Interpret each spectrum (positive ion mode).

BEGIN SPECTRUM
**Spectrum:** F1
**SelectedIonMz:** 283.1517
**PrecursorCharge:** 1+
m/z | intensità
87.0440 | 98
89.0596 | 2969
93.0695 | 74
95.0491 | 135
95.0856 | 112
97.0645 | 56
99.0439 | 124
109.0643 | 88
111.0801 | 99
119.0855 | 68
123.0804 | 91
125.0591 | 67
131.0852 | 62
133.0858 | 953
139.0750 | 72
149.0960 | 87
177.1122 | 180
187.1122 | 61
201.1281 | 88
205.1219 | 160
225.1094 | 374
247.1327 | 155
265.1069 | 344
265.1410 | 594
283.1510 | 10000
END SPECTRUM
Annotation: Best ion formula, uncertain: C13H24NaO5+. This scan alone may not settle the call. (p = 0.84). Retention time: 1.9 min.
Peak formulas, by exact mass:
m/z 89.0596 C4H9O2+
m/z 95.0491 C6H7O+
m/z 99.0439 C5H7O2+
m/z 133.0858 C6H13O3+
m/z 177.1122 C8H17O4+
m/z 205.1219 C13H17O2+ loss of H7NaO3
m/z 225.1094 C10H18NaO4+ loss of C3H6O
m/z 265.1410 C13H22NaO4+ loss of H2O
m/z 283.1510 C13H24NaO5+ (precursor)

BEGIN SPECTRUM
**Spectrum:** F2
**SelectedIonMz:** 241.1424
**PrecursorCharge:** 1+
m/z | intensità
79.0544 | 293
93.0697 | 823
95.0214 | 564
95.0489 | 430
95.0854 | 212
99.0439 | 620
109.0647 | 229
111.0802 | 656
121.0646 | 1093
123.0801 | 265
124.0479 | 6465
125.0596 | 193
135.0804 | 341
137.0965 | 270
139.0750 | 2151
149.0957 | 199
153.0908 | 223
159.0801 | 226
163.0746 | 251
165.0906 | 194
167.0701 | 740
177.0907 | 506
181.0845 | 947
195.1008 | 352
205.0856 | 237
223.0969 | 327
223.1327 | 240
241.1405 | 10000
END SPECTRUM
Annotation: Fragments with one fitting formula: 121.0646 C8H9O+, 111.0802 C7H11O+, 99.0439 C5H7O2+, 95.0489 C6H7O+, 93.0697 C7H9+. Retention time: 2.0 min.

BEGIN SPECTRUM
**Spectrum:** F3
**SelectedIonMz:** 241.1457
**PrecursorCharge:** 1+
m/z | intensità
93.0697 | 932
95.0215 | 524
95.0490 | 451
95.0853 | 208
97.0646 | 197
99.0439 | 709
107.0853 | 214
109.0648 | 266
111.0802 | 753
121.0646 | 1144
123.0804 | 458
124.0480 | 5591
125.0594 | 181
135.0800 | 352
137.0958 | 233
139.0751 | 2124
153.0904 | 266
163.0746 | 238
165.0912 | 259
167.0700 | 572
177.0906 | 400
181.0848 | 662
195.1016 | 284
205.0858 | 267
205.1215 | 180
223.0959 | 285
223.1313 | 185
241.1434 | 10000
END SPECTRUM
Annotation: Best ion formula, uncertain: C13H21O4+. (p = 0.83). Retention time: 2.0 min.
Peak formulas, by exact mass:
m/z 93.0697 C7H9+
m/z 95.0490 C6H7O+
m/z 99.0439 C5H7O2+
m/z 109.0648 C7H9O+
m/z 111.0802 C7H11O+
m/z 121.0646 C8H9O+
m/z 123.0804 C8H11O+
m/z 137.0958 C9H13O+
m/z 139.0751 C8H11O2+
m/z 153.0904 C9H13O2+ loss of C4H8O2
m/z 163.0746 C10H11O2+ loss of C3H10O2
m/z 165.0912 C10H13O2+ loss of C3H8O2
m/z 167.0700 C9H11O3+ loss of C4H10O
m/z 177.0906 C11H13O2+ loss of C2H8O2
m/z 181.0848 C10H13O3+ loss of C3H8O
m/z 195.1016 C11H15O3+ loss of C2H6O
m/z 241.1434 C13H21O4+ (precursor)

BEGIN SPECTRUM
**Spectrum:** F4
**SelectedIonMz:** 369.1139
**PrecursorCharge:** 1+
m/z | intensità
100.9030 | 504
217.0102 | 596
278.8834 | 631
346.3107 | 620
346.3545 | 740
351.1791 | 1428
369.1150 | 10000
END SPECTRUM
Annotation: Best ion formula, uncertain: C15H22NaO9+. This scan alone may not settle the call. Retention time: 2.0 min.

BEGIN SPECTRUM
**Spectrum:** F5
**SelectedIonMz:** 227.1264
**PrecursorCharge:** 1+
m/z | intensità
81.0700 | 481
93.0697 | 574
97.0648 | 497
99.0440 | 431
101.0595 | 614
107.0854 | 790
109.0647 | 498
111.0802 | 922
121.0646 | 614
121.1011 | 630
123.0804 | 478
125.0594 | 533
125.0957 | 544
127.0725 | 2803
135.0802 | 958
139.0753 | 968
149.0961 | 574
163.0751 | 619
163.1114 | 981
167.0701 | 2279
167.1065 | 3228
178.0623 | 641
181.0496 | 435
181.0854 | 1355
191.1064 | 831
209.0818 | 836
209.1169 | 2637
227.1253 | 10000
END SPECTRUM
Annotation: Neutral losses: H2O to 209.1169, C2H6O to 181.0854, C2H4O2 to 167.1065, CH2O2 + H2O to 163.1114. Fragments with one fitting formula: 163.1114 C11H15O+, 149.0961 C10H13O+, 139.0753 C8H11O2+, 125.0594 C7H9O2+, 123.0804 C8H11O+, 121.1011 C9H13+, 121.0646 C8H9O+, 111.0802 C7H11O+, 109.0647 C7H9O+, 107.0854 C8H11+, 101.0595 C5H9O2+, 99.0440 C5H7O2+, 97.0648 C6H9O+, 93.0697 C7H9+, 81.0700 C6H9+. Retention time: 2.0 min.

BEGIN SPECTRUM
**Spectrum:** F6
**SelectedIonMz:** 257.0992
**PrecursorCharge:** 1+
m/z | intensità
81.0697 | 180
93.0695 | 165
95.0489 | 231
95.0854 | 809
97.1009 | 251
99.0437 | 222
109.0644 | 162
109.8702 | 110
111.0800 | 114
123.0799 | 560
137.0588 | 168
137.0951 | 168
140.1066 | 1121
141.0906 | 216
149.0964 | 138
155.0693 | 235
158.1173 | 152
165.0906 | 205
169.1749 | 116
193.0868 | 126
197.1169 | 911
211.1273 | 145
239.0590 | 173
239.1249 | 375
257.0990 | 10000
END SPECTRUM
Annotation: Ion formula C10H18NaO6+; adduct and structure open. This ion alone may not settle the call. (p = 0.91). Retention time: 2.0 min.
Peak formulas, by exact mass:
m/z 81.0697 C6H9+
m/z 93.0695 C7H9+
m/z 95.0489 C6H7O+
m/z 95.0854 C7H11+
m/z 97.1009 C7H13+
m/z 99.0437 C5H7O2+
m/z 109.0644 C7H9O+
m/z 111.0800 C7H11O+
m/z 123.0799 C8H11O+
m/z 137.0588 C8H9O2+
m/z 137.0951 C9H13O+
m/z 141.0906 C8H13O2+
m/z 155.0693 C8H11O3+
m/z 165.0906 C10H13O2+ loss of H5NaO4
m/z 257.0990 C10H18NaO6+ (precursor)

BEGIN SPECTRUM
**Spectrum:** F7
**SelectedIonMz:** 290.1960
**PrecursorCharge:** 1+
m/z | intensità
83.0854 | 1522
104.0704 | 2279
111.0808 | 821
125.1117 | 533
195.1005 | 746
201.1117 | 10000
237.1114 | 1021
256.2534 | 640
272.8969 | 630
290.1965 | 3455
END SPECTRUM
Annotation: Best ion formula, uncertain: C14H28NO5+. (p = 0.69). Retention time: 2.1 min.
Peak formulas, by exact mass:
m/z 83.0854 C6H11+
m/z 104.0704 C4H10NO2+
m/z 111.0808 C7H11O+
m/z 195.1005 C11H15O3+ loss of C3H13NO2
m/z 201.1117 C10H17O4+ loss of C4H11NO
m/z 290.1965 C14H28NO5+ (precursor)

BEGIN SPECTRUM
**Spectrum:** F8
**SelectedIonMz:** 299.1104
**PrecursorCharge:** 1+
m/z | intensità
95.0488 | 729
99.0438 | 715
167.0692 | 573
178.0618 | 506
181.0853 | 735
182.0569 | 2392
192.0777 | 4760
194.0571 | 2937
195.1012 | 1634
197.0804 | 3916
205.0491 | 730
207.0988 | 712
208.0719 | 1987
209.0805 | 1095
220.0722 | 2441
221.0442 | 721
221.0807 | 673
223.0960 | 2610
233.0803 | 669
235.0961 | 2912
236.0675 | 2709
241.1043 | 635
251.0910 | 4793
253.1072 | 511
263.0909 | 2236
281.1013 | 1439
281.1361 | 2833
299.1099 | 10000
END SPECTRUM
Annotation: Neutral losses: C5H8O4 to 167.0692. Fragments with one fitting formula: 99.0438 C5H7O2+, 95.0488 C6H7O+. Retention time: 2.1 min.

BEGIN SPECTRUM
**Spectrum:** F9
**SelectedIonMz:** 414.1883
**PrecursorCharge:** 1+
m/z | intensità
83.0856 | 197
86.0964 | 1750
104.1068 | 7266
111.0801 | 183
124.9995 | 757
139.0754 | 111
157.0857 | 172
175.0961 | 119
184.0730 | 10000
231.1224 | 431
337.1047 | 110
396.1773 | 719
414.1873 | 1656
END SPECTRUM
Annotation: Tentatively the lipid LPC 8:1;O2 (C16H32NO9P, [M+H]+). (p = 0.68). Retention time: 2.1 min.
Peak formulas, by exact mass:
m/z 86.0964 C5H12N+
m/z 104.1068 C5H14NO+
m/z 124.9995 C2H6O4P+
m/z 184.0730 C5H15NO4P+
m/z 231.1224 C11H19O5+
m/z 396.1773 C16H31NO8P+ loss of H2O
m/z 414.1873 C16H33NO9P+ (precursor)

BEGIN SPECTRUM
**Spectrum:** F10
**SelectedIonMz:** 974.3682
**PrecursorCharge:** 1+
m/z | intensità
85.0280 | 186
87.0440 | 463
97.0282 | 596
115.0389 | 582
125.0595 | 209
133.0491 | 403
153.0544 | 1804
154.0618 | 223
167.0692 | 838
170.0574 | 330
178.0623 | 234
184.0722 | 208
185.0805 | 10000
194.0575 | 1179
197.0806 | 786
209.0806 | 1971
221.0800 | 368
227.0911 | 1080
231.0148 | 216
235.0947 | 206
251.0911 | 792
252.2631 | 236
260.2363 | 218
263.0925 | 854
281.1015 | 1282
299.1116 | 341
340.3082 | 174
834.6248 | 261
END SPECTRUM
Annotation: Best ion formula, uncertain: C40H64NO26+. (p = 0.67). Retention time: 2.1 min.
Peak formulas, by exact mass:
m/z 87.0440 C4H7O2+
m/z 97.0282 C5H5O2+
m/z 115.0389 C5H7O3+
m/z 133.0491 C5H9O4+
m/z 153.0544 C8H9O3+
m/z 167.0692 C9H11O3+
m/z 185.0805 C9H13O4+
m/z 194.0575 C10H10O4+•
m/z 197.0806 C10H13O4+
m/z 209.0806 C11H13O4+
m/z 227.0911 C11H15O5+
m/z 251.0911 C13H15O5+
m/z 281.1015 C14H17O6+

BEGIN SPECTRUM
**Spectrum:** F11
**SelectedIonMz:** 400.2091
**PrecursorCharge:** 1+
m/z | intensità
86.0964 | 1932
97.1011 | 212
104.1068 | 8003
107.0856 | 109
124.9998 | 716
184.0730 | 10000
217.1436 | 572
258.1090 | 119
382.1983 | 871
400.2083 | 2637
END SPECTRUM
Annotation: Tentatively the lipid LPC 8:0;O (C16H34NO8P, [M+H]+). (p = 0.62). Retention time: 2.2 min.
Peak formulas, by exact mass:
m/z 86.0964 C5H12N+
m/z 104.1068 C5H14NO+
m/z 124.9998 C2H6O4P+
m/z 184.0730 C5H15NO4P+
m/z 217.1436 C11H21O4+
m/z 382.1983 C16H33NO7P+ loss of H2O
m/z 400.2083 C16H35NO8P+ (precursor)

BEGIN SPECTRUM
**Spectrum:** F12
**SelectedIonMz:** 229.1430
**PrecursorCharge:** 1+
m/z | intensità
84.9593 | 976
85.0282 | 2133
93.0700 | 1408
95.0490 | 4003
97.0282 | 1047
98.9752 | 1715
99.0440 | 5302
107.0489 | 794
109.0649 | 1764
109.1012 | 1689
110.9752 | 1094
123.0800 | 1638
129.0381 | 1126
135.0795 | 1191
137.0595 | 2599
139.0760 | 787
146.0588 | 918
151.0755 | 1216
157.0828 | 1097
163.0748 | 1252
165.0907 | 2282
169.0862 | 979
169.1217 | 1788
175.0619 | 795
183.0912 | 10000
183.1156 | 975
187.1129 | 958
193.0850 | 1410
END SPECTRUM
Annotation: Ion C12H21O4+, likely [M+H]+ of C12H20O4; structure open. (p = 0.83). Retention time: 2.2 min.
Peak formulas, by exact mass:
m/z 85.0282 C4H5O2+
m/z 93.0700 C7H9+
m/z 95.0490 C6H7O+
m/z 97.0282 C5H5O2+
m/z 99.0440 C5H7O2+
m/z 107.0489 C7H7O+
m/z 109.0649 C7H9O+
m/z 109.1012 C8H13+
m/z 123.0800 C8H11O+
m/z 139.0760 C8H11O2+ loss of C4H10O2
m/z 151.0755 C9H11O2+ loss of C3H10O2
m/z 163.0748 C10H11O2+ loss of C2H10O2
m/z 165.0907 C10H13O2+ loss of C2H8O2
m/z 169.0862 C9H13O3+ loss of C3H8O
m/z 169.1217 C10H17O2+ loss of C2H4O2

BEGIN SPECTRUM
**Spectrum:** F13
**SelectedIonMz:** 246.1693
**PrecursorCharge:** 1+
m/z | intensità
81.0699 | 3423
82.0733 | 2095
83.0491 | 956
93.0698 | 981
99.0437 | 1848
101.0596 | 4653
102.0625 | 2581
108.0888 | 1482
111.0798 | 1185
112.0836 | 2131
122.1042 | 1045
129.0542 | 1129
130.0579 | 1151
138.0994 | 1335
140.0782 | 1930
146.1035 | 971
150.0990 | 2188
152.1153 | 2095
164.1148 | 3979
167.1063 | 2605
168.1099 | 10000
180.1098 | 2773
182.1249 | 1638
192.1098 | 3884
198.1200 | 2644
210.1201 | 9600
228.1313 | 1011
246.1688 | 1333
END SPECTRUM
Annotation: Ion C12H24NO4+, likely [M+NH4]+ of C12H20O4; structure open. Some main peaks are unassigned, so the spectrum may be mixed. Retention time: 2.3 min.

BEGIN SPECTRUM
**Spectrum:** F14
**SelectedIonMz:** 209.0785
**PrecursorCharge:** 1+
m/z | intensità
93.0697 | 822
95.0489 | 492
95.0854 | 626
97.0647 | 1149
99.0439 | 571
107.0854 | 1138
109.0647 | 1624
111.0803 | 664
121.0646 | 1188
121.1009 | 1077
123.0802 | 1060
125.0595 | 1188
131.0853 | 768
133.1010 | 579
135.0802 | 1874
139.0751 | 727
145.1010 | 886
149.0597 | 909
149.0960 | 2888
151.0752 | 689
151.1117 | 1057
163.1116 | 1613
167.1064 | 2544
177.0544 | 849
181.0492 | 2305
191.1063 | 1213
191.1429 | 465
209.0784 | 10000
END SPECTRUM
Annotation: Best ion formula, uncertain: C9H14NaO4+. (p = 0.59). Retention time: 2.3 min.
Peak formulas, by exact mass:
m/z 93.0697 C7H9+
m/z 95.0489 C6H7O+
m/z 95.0854 C7H11+
m/z 97.0647 C6H9O+
m/z 99.0439 C5H7O2+
m/z 107.0854 C8H11+
m/z 109.0647 C7H9O+
m/z 111.0803 C7H11O+ loss of C2H3NaO3
m/z 121.0646 C8H9O+ loss of CH5NaO3
m/z 123.0802 C8H11O+ loss of CH3NaO3
m/z 125.0595 C7H9O2+ loss of C2H5NaO2
m/z 139.0751 C8H11O2+ loss of CH3NaO2
m/z 149.0597 C9H9O2+ loss of H5NaO2
m/z 151.0752 C9H11O2+ loss of H3NaO2
m/z 209.0784 C9H14NaO4+ (precursor)

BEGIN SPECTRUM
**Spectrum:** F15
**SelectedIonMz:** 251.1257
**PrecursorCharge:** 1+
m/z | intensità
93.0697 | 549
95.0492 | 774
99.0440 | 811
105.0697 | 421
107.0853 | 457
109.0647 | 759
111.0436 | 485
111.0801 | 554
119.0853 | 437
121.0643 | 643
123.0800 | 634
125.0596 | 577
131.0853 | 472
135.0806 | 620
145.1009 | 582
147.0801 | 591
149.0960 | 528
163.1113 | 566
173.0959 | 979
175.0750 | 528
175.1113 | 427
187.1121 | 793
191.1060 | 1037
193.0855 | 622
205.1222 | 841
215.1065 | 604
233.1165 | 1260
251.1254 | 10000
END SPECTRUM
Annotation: Ion C12H20NaO4+, likely [M+Na]+ of C12H20O4; structure open. This scan alone may not settle the call. (p = 0.74). Retention time: 2.3 min.
Peak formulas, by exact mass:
m/z 93.0697 C7H9+
m/z 95.0492 C6H7O+
m/z 99.0440 C5H7O2+
m/z 105.0697 C8H9+
m/z 107.0853 C8H11+
m/z 109.0647 C7H9O+
m/z 111.0436 C6H7O2+
m/z 111.0801 C7H11O+
m/z 119.0853 C9H11+
m/z 121.0643 C8H9O+
m/z 123.0800 C8H11O+
m/z 125.0596 C7H9O2+
m/z 131.0853 C10H11+
m/z 145.1009 C11H13+
m/z 147.0801 C10H11O+
m/z 149.0960 C10H13O+
m/z 163.1113 C11H15O+ loss of CH5NaO3
m/z 173.0959 C12H13O+ loss of H7NaO3
m/z 175.1113 C12H15O+ loss of H5NaO3
m/z 191.1060 C12H15O2+ loss of H5NaO2
m/z 251.1254 C12H20NaO4+ (precursor)

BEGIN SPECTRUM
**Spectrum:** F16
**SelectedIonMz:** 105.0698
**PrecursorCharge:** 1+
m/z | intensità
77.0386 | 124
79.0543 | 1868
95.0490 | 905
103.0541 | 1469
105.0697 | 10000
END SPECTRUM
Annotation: Ion formula C8H9+; adduct and structure open. Retention time: 2.4 min.

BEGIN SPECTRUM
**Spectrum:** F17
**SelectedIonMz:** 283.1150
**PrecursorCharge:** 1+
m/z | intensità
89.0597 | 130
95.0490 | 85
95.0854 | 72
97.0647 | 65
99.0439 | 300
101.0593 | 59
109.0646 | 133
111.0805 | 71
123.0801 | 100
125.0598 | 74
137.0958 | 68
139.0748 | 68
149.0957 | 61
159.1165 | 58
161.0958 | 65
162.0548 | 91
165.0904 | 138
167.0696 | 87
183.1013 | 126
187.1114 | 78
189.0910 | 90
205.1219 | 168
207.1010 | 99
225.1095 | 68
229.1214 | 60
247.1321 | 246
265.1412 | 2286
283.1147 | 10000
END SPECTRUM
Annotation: Ion formula C12H20NaO6+; adduct and structure open. This scan alone may not settle the call. Retention time: 2.4 min.

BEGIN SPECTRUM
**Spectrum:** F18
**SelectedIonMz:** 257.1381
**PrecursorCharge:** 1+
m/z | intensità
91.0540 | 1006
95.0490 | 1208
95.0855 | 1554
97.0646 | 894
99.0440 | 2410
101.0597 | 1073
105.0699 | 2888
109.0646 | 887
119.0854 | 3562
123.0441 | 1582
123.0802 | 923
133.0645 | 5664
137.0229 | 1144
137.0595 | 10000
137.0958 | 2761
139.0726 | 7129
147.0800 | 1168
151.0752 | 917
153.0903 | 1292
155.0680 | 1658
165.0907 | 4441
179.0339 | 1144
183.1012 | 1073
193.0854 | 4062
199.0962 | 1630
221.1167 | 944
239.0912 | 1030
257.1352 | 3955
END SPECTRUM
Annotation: Best ion formula, uncertain: C13H21O5+. (p = 0.82). Retention time: 2.4 min.
Peak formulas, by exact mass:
m/z 91.0540 C7H7+
m/z 95.0490 C6H7O+
m/z 95.0855 C7H11+
m/z 97.0646 C6H9O+
m/z 99.0440 C5H7O2+
m/z 101.0597 C5H9O2+
m/z 105.0699 C8H9+
m/z 109.0646 C7H9O+
m/z 119.0854 C9H11+
m/z 123.0441 C7H7O2+
m/z 123.0802 C8H11O+
m/z 133.0645 C9H9O+
m/z 137.0229 C7H5O3+
m/z 137.0595 C8H9O2+
m/z 137.0958 C9H13O+
m/z 147.0800 C10H11O+
m/z 151.0752 C9H11O2+
m/z 153.0903 C9H13O2+
m/z 165.0907 C10H13O2+ loss of C3H8O3
m/z 183.1012 C10H15O3+ loss of C3H6O2
m/z 193.0854 C11H13O3+ loss of C2H8O2
m/z 199.0962 C10H15O4+ loss of C3H6O
m/z 221.1167 C13H17O3+ loss of 2 H2O
m/z 257.1352 C13H21O5+ (precursor)

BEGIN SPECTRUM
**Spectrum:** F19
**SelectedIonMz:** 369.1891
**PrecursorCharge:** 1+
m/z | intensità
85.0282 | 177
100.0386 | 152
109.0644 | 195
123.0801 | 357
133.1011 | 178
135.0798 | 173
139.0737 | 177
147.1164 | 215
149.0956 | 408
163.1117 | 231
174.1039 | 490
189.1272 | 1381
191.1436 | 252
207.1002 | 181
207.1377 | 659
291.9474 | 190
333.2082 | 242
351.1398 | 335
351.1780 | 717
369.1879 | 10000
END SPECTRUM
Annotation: Neutral losses: H2O to 351.1780, C6H12O6 to 189.1272. Formula candidates: C13H30N4O6P+ 0.74. If right, neutral C13H29N4O6P, [M+H]+. Under C13H30N4O6P+: fragments: 351.1780 C13H28N4O5P+, 163.1117 C11H15O+, 147.1164 C11H15+, 133.1011 C10H13+, 100.0386 C4H6NO2+, 85.0282 C4H5O2+. Retention time: 2.4 min.

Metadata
Study organism: Homo sapiens
MS platform: Q Exactive
This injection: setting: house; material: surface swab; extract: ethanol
Dataset: Homechem LCMS data
Tags: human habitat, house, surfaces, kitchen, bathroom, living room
